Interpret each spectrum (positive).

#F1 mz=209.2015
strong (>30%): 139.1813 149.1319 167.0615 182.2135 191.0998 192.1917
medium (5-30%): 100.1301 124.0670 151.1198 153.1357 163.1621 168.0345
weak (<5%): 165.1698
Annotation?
Ion formula C13H25N2+; adduct and structure open. A better scan would help confirm this. tR 1324 s.

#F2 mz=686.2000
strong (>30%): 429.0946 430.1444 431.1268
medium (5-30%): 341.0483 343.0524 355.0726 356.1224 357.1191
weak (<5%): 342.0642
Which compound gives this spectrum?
Likely siloxane background ion. A better scan would help confirm this. tR 1293 s.

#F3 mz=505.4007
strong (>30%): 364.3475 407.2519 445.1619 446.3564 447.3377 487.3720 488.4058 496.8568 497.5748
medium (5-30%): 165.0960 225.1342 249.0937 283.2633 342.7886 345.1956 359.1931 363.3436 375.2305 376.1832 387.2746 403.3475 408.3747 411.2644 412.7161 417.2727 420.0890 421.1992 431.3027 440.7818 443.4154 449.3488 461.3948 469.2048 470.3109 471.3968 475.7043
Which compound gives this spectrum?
Best ion formula, uncertain: C30H53N2O4+. A better scan would help confirm this. tR 1322 s.

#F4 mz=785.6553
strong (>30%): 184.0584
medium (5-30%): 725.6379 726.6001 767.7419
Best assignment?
Best ion formula, uncertain: C45H90N2O6P+. Much of the strong signal is not assigned to this ion. tR 1312 s.

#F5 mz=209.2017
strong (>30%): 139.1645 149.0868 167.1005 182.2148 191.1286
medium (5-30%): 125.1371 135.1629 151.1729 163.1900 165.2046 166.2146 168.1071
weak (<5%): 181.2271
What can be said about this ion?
Ion formula C13H25N2+; adduct and structure open. A better scan would help confirm this. tR 1270 s.

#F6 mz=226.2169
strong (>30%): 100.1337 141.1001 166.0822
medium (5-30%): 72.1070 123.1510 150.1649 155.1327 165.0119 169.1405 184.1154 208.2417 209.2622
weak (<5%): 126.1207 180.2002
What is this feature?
Best ion formula, uncertain: C14H28NO+. A better scan would help confirm this. tR 1353 s.

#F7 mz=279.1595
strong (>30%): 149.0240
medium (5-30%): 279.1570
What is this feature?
[M+H]+ of C16H22O4; a weak lead is Dibutyl phthalate, CCCCOC(=O)c1ccccc1C(=O)OCCCC or something close to it. Likely class: Benzene and substituted derivatives. tR 1325 s.
Chance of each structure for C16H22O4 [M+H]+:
- Dibutyl phthalate, CCCCOC(=O)c1ccccc1C(=O)OCCCC (0.52)
- Diisobutyl phthalate, CC(C)COC(=O)c1ccccc1C(=O)OCC(C)C (0.07)
- MEHP, CCCCC(CC)COC(=O)c1ccccc1C(=O)O (0.05)
- other (0.36)
Peak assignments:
- m/z 279.1570 C16H23O4+ (precursor)
- m/z 149.0240 C8H5O3+

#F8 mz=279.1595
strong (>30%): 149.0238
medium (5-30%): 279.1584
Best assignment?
[M+H]+ of C16H22O4; a weak lead is Dibutyl phthalate, CCCCOC(=O)c1ccccc1C(=O)OCCCC or something close to it. tR 1261 s.
Chance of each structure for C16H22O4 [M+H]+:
- Dibutyl phthalate, CCCCOC(=O)c1ccccc1C(=O)OCCCC (0.51)
- Diisobutyl phthalate, CC(C)COC(=O)c1ccccc1C(=O)OCC(C)C (0.07)
- MEHP, CCCCC(CC)COC(=O)c1ccccc1C(=O)O (0.05)
- other (0.37)
Peak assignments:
- m/z 279.1584 C16H23O4+ (precursor)
- m/z 149.0238 C8H5O3+

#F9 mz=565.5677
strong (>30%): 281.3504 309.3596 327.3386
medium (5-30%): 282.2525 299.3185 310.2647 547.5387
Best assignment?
Ion formula C36H73N2O2+; adduct and structure open. A better scan would help confirm this. Much of the strong signal is not assigned to this ion. tR 1360 s.

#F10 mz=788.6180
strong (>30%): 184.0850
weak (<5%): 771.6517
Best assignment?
Best ion formula, uncertain: C44H87NO8P+. tR 1327 s.

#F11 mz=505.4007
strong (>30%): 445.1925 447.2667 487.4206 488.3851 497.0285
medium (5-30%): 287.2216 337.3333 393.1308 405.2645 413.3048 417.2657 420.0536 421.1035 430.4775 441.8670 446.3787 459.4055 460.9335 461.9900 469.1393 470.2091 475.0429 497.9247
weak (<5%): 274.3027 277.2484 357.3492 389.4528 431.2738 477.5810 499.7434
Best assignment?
Best ion formula, uncertain: C30H53N2O4+. A better scan would help confirm this. Much of the strong signal is not assigned to this ion. tR 1297 s.

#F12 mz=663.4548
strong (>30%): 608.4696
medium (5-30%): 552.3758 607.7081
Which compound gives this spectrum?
Ion formula C42H64O4P+; adduct and structure open. A better scan would help confirm this. Much of the strong signal is not assigned to this ion. tR 1265 s.

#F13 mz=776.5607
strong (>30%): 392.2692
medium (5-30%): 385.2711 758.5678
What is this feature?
Best ion formula, uncertain: C45H79NO7P+. Likely class: Glycerophospholipids. tR 1275 s.
Peak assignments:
- m/z 385.2711 C18H42O6P+

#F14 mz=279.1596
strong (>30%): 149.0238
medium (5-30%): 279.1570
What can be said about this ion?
[M+H]+ of C16H22O4; a weak lead is Dibutyl phthalate, CCCCOC(=O)c1ccccc1C(=O)OCCCC or something close to it. Likely class: Benzene and substituted derivatives. tR 1293 s.
Chance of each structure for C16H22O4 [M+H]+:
- Dibutyl phthalate, CCCCOC(=O)c1ccccc1C(=O)OCCCC (0.51)
- Diisobutyl phthalate, CC(C)COC(=O)c1ccccc1C(=O)OCC(C)C (0.07)
- MEHP, CCCCC(CC)COC(=O)c1ccccc1C(=O)O (0.05)
- other (0.37)
Peak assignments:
- m/z 279.1570 C16H23O4+ (precursor)
- m/z 149.0238 C8H5O3+

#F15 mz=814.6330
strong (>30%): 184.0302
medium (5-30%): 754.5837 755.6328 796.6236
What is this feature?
Best ion formula, uncertain: C46H89NO8P+. tR 1316 s.
Peak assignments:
- m/z 796.6236 C46H87NO7P+ (H2O lost)
- m/z 755.6328 C45H88O6P+ (CHNO2 lost)

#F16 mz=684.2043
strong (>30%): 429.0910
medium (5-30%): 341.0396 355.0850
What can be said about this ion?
Likely siloxane background ion. A better scan would help confirm this. tR 1293 s.

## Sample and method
Organism or sample type: Homo sapiens
Instrument: LTQ Velos ETD
Preparation in this study: Modified Folch (MPLEx) extraction of 200 µL CSF; lipids reconstituted in methanol, CSH C18 UPLC, Velos-ETD Orbitrap, positive mode, HCD and CID fragmentation.
Clinical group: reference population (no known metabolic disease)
Method: lipidomics LC-MS/MS positive mode
Material: cerebrospinal fluid
Study: Undiagnosed Disease Network Study Results, CSF lipidomics and metabolomics
Tags: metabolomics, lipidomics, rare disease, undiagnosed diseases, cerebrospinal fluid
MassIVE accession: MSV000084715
